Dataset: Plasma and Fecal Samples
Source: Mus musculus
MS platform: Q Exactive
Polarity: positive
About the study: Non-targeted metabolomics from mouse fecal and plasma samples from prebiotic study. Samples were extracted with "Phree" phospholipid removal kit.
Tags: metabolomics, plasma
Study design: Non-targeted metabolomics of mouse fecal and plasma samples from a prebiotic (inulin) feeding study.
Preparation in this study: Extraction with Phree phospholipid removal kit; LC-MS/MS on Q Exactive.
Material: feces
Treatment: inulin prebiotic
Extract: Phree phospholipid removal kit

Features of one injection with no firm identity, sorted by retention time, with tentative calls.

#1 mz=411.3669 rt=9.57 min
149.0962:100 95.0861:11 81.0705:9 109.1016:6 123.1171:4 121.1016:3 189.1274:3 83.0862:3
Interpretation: Small ions: 109.1016 C8H13+, 95.0861 C7H11+, 81.0705 C6H9+.

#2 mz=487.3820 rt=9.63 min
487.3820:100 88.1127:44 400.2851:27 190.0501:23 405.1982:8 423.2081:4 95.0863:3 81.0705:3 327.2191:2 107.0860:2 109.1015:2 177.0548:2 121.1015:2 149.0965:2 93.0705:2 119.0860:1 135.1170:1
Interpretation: Small ions: 107.0860 C8H11+, 95.0863 C7H11+, 88.1127 C5H14N+, 81.0705 C6H9+.

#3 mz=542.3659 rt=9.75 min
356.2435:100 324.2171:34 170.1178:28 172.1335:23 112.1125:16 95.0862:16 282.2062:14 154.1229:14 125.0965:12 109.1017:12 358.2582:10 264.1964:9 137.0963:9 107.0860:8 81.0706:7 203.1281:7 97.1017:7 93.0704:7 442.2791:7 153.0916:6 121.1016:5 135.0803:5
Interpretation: Small ions: 125.0965 C8H13O+, 121.1016 C9H13+, 112.1125 C7H14N+, 109.1017 C8H13+, 107.0860 C8H11+, 97.1017 C7H13+, 95.0862 C7H11+, 93.0704 C7H9+, 81.0706 C6H9+.

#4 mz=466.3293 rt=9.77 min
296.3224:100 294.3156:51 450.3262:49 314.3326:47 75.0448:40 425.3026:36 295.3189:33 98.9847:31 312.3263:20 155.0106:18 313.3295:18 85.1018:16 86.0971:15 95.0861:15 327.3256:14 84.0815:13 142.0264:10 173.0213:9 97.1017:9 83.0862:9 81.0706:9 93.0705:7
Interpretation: Tentative composition C23H49NO6P+. Confidence 0.59.
Fragment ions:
- 425.3026: C21H46O6P+ (loss of C2H3N)
- 327.3256: C21H43O2+
- 312.3263: C20H42NO+
- 294.3156: C20H40N+
- 173.0213: C3H10O6P+
- 155.0106: C3H8O5P+
- 142.0264: C2H9NO4P+
- 98.9847: H4O4P+
- 97.1017: C7H13+
- 95.0861: C7H11+
- 93.0705: C7H9+
- 86.0971: C5H12N+
- 85.1018: C6H13+
- 84.0815: C5H10N+
- 83.0862: C6H11+
- 81.0706: C6H9+
- 75.0448: C3H7O2+

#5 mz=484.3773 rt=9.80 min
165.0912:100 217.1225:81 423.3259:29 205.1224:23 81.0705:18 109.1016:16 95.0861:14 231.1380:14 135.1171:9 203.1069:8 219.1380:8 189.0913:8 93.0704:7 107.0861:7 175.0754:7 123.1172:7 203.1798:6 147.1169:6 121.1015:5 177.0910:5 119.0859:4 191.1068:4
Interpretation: Tentative composition C31H50NO3+. Confidence 0.67.
Fragment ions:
- 423.3259: C29H43O2+ (loss of C2H7NO)
- 231.1380: C15H19O2+
- 219.1380: C14H19O2+
- 217.1225: C14H17O2+
- 205.1224: C13H17O2+
- 203.1798: C15H23+
- 203.1069: C13H15O2+
- 191.1068: C12H15O2+
- 189.0913: C12H13O2+
- 177.0910: C11H13O2+
- 175.0754: C11H11O2+
- 165.0912: C10H13O2+
- 147.1169: C11H15+
- 135.1171: C10H15+
- 123.1172: C9H15+
- 121.1015: C9H13+
- 119.0859: C9H11+
- 109.1016: C8H13+
- 107.0861: C8H11+
- 95.0861: C7H11+
- 93.0704: C7H9+
- 81.0705: C6H9+

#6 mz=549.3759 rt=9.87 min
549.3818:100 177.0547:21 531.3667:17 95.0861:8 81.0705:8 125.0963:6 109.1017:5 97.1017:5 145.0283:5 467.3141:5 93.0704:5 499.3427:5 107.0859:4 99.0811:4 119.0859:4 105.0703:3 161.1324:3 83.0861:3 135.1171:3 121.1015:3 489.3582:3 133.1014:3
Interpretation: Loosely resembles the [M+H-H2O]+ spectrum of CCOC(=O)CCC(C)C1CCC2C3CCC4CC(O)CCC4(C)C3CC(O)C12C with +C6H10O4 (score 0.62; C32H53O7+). Tentative formulas, best first: C32H53O7+, score 0.51; C30H54NaO7+, score 0.16. Assuming C32H53O7+: main product ions: 531.3667 C32H51O6+, 499.3427 C31H47O5+, 489.3582 C30H49O5+, 467.3141 C30H43O4+, 177.0547 C10H9O3+, 161.1324 C12H17+, 145.0283 C9H5O2+, 135.1171 C10H15+, 133.1014 C10H13+, 125.0963 C8H13O+, 121.1015 C9H13+, 119.0859 C9H11+, 109.1017 C8H13+, 107.0859 C8H11+, 105.0703 C8H9+, 99.0811 C6H11O+, 97.1017 C7H13+, 95.0861 C7H11+, 93.0704 C7H9+, 83.0861 C6H11+, 81.0705 C6H9+. Neutral losses: H2O to 531.3667.

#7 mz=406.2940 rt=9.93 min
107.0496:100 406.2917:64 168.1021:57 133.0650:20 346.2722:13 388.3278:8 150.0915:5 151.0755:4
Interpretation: C22H41NNaO4+; most likely C22H41NO4 as [M+Na]+. No structure assigned. This ion alone may not settle the call. Confidence 0.90.
Fragment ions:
- 406.2917: C22H41NNaO4+ precursor
- 346.2722: C20H37NNaO2+ (loss of C2H4O2)
- 168.1021: C9H14NO2+
- 151.0755: C9H11O2+
- 150.0915: C9H12NO+
- 133.0650: C9H9O+
- 107.0496: C7H7O+

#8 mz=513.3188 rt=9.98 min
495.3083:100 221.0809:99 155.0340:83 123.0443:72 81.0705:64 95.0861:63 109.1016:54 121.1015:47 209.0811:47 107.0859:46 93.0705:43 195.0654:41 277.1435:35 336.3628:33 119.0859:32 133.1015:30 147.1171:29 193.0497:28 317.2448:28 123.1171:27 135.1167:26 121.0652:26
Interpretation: Tentative composition C31H45O6+. Confidence 0.69.
Fragment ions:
- 277.1435: C16H21O4+
- 221.0809: C12H13O4+
- 209.0811: C11H13O4+
- 195.0654: C10H11O4+
- 193.0497: C10H9O4+
- 155.0340: C7H7O4+
- 147.1171: C11H15+
- 135.1167: C10H15+
- 133.1015: C10H13+
- 123.1171: C9H15+
- 123.0443: C7H7O2+
- 121.1015: C9H13+
- 121.0652: C8H9O+
- 119.0859: C9H11+
- 109.1016: C8H13+
- 107.0859: C8H11+
- 95.0861: C7H11+
- 93.0705: C7H9+
- 81.0705: C6H9+

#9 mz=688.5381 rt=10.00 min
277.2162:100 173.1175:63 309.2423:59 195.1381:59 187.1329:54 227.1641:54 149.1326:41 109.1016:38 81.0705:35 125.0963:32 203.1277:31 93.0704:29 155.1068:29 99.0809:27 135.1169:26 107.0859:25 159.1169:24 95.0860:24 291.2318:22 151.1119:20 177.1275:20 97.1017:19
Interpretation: Tentative formulas, best first: C38H74NO9+, score 0.49. Small ions: 159.1169 C12H15+, 149.1326 C11H17+, 135.1169 C10H15+, 109.1016 C8H13+, 107.0859 C8H11+, 99.0809 C6H11O+, 97.1017 C7H13+, 95.0860 C7H11+, 93.0704 C7H9+, 81.0705 C6H9+.

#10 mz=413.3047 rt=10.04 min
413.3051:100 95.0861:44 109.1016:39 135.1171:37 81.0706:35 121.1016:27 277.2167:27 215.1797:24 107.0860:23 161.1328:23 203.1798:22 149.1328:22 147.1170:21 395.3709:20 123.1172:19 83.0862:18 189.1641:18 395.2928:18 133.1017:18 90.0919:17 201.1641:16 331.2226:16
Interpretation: Tentative composition C27H41O3+. Confidence 0.81.
Fragment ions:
- 413.3051: C27H41O3+ precursor
- 277.2167: C18H29O2+
- 215.1797: C16H23+
- 203.1798: C15H23+
- 201.1641: C15H21+
- 189.1641: C14H21+
- 161.1328: C12H17+
- 149.1328: C11H17+
- 147.1170: C11H15+
- 135.1171: C10H15+
- 133.1017: C10H13+
- 123.1172: C9H15+
- 121.1016: C9H13+
- 109.1016: C8H13+
- 107.0860: C8H11+
- 95.0861: C7H11+
- 83.0862: C6H11+
- 81.0706: C6H9+

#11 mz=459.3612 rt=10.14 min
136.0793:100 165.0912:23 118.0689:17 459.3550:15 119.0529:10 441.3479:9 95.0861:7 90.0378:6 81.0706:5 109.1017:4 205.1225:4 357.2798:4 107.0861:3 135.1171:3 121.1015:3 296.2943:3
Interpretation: Tentative formulas, best first: C25H51N2O3S+, score 0.41. Small ions: 95.0861 C7H11+.

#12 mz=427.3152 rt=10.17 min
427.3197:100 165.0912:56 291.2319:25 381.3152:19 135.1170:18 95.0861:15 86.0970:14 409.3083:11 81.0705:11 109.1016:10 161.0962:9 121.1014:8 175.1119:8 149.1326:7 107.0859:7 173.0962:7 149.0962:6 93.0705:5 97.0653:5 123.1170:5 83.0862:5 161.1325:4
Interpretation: Small ions: 161.1325 C12H17+, 149.1326 C11H17+, 135.1170 C10H15+, 123.1170 C9H15+, 121.1014 C9H13+, 109.1016 C8H13+, 107.0859 C8H11+, 97.0653 C6H9O+, 95.0861 C7H11+, 93.0705 C7H9+, 86.0970 C5H12N+, 83.0862 C6H11+, 81.0705 C6H9+.

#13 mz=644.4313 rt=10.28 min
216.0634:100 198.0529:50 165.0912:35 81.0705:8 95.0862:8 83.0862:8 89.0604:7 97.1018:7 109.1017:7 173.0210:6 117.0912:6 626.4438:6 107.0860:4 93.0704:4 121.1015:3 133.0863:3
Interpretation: Small ions: 109.1017 C8H13+, 97.1018 C7H13+, 95.0862 C7H11+, 89.0604 C4H9O2+, 83.0862 C6H11+, 81.0705 C6H9+.

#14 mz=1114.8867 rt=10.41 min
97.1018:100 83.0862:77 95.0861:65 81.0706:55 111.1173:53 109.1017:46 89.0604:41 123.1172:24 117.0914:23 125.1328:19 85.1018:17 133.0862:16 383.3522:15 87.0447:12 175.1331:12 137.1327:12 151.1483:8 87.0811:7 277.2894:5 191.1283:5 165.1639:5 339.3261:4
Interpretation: Small ions: 151.1483 C11H19+, 137.1327 C10H17+, 125.1328 C9H17+, 123.1172 C9H15+, 117.0914 C6H13O2+, 111.1173 C8H15+, 109.1017 C8H13+, 97.1018 C7H13+, 95.0861 C7H11+, 89.0604 C4H9O2+, 87.0811 C5H11O+, 87.0447 C4H7O2+, 85.1018 C6H13+, 83.0862 C6H11+, 81.0706 C6H9+.

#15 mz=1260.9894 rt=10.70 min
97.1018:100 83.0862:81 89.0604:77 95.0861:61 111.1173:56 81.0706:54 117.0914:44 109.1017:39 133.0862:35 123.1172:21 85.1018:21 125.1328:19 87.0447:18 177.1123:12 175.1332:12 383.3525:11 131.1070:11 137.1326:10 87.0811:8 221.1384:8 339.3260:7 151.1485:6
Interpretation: Small ions: 151.1485 C11H19+, 137.1326 C10H17+, 131.1070 C7H15O2+, 125.1328 C9H17+, 123.1172 C9H15+, 117.0914 C6H13O2+, 111.1173 C8H15+, 109.1017 C8H13+, 97.1018 C7H13+, 95.0861 C7H11+, 89.0604 C4H9O2+, 87.0811 C5H11O+, 87.0447 C4H7O2+, 85.1018 C6H13+, 83.0862 C6H11+, 81.0706 C6H9+.
